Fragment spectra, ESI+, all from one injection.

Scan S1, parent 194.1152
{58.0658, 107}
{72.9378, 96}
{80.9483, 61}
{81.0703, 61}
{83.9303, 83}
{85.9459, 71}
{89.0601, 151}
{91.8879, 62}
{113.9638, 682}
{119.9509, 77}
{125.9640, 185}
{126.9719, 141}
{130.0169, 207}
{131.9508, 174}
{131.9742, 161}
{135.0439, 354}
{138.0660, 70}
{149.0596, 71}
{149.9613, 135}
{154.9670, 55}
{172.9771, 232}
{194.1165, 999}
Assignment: Reads as inorganic or metal-containing ion. This scan alone may not settle the call. (p = 0.77). It comes off at 337 s.

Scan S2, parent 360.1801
{90.9771, 26}
{105.0337, 395} C7H5O+
{163.0751, 999} C10H11O2+
{164.0785, 118}
Assignment: Tentatively Di(propylene glycol) dibenzoate, CC(COCC(C)OC(=O)c1ccccc1)OC(=O)c1ccccc1 (C20H22O5, [M+NH4]+). (p = 0.63). It comes off at 337 s.
Candidates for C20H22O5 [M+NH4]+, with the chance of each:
63% Di(propylene glycol) dibenzoate, CC(COCC(C)OC(=O)c1ccccc1)OC(=O)c1ccccc1
14% 2-(2-benzoyloxypropoxy)propyl benzoate, CC(COC(=O)c1ccccc1)OCC(C)OC(=O)c1ccccc1
6% 2-(1-benzoyloxypropan-2-yloxy)propyl benzoate, CC(COC(=O)c1ccccc1)OC(C)COC(=O)c1ccccc1
4% 3-(3-benzoyloxypropoxy)propyl benzoate, O=C(OCCCOCCCOC(=O)c1ccccc1)c1ccccc1
13% other

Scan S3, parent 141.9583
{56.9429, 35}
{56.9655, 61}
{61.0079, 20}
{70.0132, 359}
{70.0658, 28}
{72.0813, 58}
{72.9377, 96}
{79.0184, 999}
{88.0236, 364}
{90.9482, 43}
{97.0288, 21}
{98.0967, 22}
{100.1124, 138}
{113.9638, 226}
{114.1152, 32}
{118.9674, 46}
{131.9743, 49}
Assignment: Probably not a sample metabolite as such: iron adduct ion, FeC3H4NO2+. This scan alone may not settle the call. (p = 0.95). It comes off at 337 s.

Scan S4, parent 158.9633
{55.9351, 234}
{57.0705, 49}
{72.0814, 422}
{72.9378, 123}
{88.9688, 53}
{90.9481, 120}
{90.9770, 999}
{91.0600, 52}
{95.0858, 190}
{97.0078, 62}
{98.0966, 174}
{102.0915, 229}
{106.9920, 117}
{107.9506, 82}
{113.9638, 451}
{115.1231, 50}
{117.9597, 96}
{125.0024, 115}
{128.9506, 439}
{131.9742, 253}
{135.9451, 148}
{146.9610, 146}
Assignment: Reads as inorganic or metal-containing ion. This scan alone may not settle the call. (p = 0.66). It comes off at 339 s.

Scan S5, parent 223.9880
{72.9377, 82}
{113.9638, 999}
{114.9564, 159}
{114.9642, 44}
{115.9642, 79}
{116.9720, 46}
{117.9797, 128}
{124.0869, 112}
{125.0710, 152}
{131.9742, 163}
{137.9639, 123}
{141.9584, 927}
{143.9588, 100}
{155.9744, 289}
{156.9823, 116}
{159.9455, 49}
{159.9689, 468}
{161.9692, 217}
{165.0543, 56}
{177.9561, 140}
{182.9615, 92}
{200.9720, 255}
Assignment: Reads as inorganic or metal-containing ion. (p = 0.80). It comes off at 339 s.

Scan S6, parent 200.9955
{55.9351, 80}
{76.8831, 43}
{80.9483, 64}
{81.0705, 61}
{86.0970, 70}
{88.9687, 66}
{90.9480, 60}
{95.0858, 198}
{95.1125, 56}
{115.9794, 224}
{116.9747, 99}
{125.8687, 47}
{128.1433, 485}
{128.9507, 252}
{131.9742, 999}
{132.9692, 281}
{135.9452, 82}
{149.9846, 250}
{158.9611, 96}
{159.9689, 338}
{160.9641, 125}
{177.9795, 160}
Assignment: Reads as inorganic or metal-containing ion. (p = 0.80). It comes off at 341 s.

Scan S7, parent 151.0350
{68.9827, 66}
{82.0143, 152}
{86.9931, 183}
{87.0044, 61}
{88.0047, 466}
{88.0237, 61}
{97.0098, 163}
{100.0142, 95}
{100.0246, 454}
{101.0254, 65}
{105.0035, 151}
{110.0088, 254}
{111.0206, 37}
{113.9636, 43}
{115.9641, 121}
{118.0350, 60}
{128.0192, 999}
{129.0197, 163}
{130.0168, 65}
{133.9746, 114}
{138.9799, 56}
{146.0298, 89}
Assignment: Probably not a sample metabolite as such: magnesium adduct ion, MgC5H7N2O2+. This scan alone may not settle the call. (p = 0.77). It comes off at 342 s.

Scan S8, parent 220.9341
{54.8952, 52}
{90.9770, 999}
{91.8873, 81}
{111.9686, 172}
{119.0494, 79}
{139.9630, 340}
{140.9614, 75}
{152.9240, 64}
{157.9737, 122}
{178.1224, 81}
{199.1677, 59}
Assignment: Reads as inorganic or metal-containing ion. (p = 0.80). It comes off at 343 s.

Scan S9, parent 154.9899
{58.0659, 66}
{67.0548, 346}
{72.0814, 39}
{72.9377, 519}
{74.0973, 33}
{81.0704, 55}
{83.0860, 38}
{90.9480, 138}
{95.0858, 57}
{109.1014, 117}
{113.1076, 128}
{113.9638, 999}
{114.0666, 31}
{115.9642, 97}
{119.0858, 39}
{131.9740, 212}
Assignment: Probably not a sample metabolite as such: iron adduct ion, FeC4H7N2O+. (p = 0.94). It comes off at 344 s.

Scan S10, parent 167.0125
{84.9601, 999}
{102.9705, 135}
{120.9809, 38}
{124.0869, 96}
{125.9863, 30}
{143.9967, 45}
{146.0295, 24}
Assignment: Probably not a sample metabolite as such: calcium adduct ion, CaC5H7N2O2+. (p = 0.89). It comes off at 344 s.

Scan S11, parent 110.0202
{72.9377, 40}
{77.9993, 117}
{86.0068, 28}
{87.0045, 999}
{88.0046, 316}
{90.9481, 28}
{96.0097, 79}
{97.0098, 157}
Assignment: Probably not a sample metabolite as such: magnesium adduct ion, MgC2H4N3O+. This scan alone may not settle the call. (p = 0.89). It comes off at 346 s.

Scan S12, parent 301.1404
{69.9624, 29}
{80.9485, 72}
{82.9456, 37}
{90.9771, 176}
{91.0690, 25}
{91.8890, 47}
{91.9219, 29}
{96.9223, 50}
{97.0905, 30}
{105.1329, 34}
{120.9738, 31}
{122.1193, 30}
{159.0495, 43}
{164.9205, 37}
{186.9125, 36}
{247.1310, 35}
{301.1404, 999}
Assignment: The ion is C16H22NaO4+. This scan alone may not settle the call. It comes off at 346 s.

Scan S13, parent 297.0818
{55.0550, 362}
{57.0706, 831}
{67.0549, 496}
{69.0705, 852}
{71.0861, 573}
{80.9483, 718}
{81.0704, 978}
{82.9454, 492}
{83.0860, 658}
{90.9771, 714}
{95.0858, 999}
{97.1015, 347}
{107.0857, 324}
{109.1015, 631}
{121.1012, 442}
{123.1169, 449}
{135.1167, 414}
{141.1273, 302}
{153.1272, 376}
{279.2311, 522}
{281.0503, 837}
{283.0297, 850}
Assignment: Reads as metal adduct ion. This scan alone may not settle the call. (p = 0.78). It comes off at 346 s.

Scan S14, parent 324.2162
{57.0706, 109} C4H9+
{60.0450, 52}
{69.0705, 55} C5H9+
{80.9483, 109}
{83.0860, 77} C6H11+
{91.8867, 52}
{91.8891, 55}
{95.0858, 44} C7H11+
{97.1016, 73} C7H13+
{107.9670, 70}
{145.1576, 41}
{147.9224, 46}
{149.0231, 999} C8H5O3+
{150.0264, 114}
{156.9223, 43}
{172.8553, 43}
{173.2252, 53}
{205.0849, 74}
{223.8264, 45}
{234.1785, 40}
{261.1568, 42}
{282.3141, 54}
Assignment: The ion is C18H30NO4+. Class: Benzene and substituted derivatives. This scan alone may not settle the call. (p = 0.90). It comes off at 347 s.

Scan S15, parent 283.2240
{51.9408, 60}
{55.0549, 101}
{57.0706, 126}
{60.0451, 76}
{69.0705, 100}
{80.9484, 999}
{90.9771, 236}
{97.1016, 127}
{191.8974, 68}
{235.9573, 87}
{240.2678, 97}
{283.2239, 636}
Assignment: Ion formula probably C15H32NaO3+. This ion alone may not settle the call. It comes off at 347 s.

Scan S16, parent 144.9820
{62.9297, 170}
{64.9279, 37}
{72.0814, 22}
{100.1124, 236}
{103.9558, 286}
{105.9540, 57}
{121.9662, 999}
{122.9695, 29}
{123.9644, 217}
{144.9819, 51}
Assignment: Reads as inorganic or metal-containing ion. (p = 0.80). It comes off at 348 s.

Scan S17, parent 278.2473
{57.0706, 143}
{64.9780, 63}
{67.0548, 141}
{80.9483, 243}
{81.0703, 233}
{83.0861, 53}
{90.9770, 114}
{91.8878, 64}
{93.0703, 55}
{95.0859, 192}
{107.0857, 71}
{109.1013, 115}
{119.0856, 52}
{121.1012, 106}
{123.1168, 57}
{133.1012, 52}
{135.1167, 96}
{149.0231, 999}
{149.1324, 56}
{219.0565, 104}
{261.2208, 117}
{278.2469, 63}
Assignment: Ion formula probably C18H32NO+. Some main peaks are unassigned, so the spectrum may be mixed. It comes off at 351 s.

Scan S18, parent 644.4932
{87.0444, 65} C4H7O2+
{89.0601, 999} C4H9O2+
{109.1080, 33}
{120.9955, 34}
{133.0858, 557} C6H13O3+
{177.1121, 159} C8H17O4+
{299.2950, 33}
{337.9473, 37}
{377.4008, 35}
{524.9482, 43}
Assignment: C32H70NO11+; most likely C32H66O11 as [M+NH4]+. No structure assigned. Class: Organooxygen compounds. (p = 0.87). It comes off at 351 s.
Candidates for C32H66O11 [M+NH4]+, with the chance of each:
37% CCCCCCCCCCCCOCCOCCOCCOCCOCCOCCOCCOCCOCCOCCO
6% CC(C)CC(C)CC(CC(C)C)OCCOCCOCCOCCOCCOCCOCCOCCOCCOCCO
4% CCCCCCCCCCC(C)OCCOCCOCCOCCOCCOCCOCCOCCOCCOCCO (in silico)
53% other

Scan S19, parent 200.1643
{67.0549, 248} C5H7+
{69.0705, 139} C5H9+
{71.0497, 177} C4H7O+
{81.0704, 756} C6H9+
{85.0653, 407} C5H9O+
{88.9689, 161}
{90.9771, 135}
{95.0858, 633} C7H11+
{105.0701, 123} C8H9+
{115.9794, 174}
{128.1434, 404}
{128.9507, 999}
{131.9742, 561}
{132.9695, 169}
{135.9452, 221}
{146.9611, 262}
{147.1165, 278} C11H15+
{149.9846, 186}
{158.9610, 211}
{159.9692, 252}
{165.1272, 262} C11H17O+
{183.1376, 122} C11H19O2+
Assignment: Ion formula probably C11H22NO2+. This scan alone may not settle the call. (p = 0.86). It comes off at 351 s.

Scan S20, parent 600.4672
{60.0430, 24}
{87.0445, 62} C4H7O2+
{89.0601, 999} C4H9O2+
{90.0635, 52}
{90.9772, 20}
{91.8879, 38}
{123.0777, 24}
{133.0858, 600} C6H13O3+
{166.8948, 27}
{172.0095, 23}
{177.1119, 110} C8H17O4+
{242.0218, 26}
{262.2370, 27}
{267.3098, 25}
{287.7064, 26}
{344.1463, 25}
{345.0732, 25}
{351.0389, 24}
{393.1087, 25}
{415.2532, 82} C18H39O10+
{585.8395, 26}
Assignment: [M+NH4]+ of C30H62O10; probably Polidocanol, CCCCCCCCCCCCOCCOCCOCCOCCOCCOCCOCCOCCOCCO or a near isomer. Class: Organooxygen compounds. (p = 0.85). It comes off at 352 s.
Candidates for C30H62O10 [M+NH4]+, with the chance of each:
85% Polidocanol, CCCCCCCCCCCCOCCOCCOCCOCCOCCOCCOCCOCCOCCO
15% other

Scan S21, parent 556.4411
{80.9483, 21}
{87.0446, 57} C4H7O2+
{89.0601, 999} C4H9O2+
{90.0635, 35}
{131.0704, 20}
{133.0859, 610} C6H13O3+
{134.0891, 36}
{177.1119, 124} C8H17O4+
{221.1380, 25}
{283.1748, 41} C12H27O7+
{327.2002, 22}
{371.2269, 163} C16H35O9+
Assignment: [M+NH4]+ of C28H58O9; a weak lead is Octaethylene glycol monododecyl ether, CCCCCCCCCCCCOCCOCCOCCOCCOCCOCCOCCOCCO or something close to it. Class: Organooxygen compounds. (p = 0.55). It comes off at 353 s.
Candidates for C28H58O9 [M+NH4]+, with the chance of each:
55% Octaethylene glycol monododecyl ether, CCCCCCCCCCCCOCCOCCOCCOCCOCCOCCOCCOCCO
45% other

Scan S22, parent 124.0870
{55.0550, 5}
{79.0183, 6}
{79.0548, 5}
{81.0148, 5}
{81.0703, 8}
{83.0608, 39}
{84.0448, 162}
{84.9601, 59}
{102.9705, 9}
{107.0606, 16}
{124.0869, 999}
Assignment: Ion formula probably C6H10N3+. It comes off at 356 s.

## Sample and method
MS platform: Q Exactive
Study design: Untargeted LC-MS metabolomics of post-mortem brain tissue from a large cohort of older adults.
This injection: run type: blank
Title: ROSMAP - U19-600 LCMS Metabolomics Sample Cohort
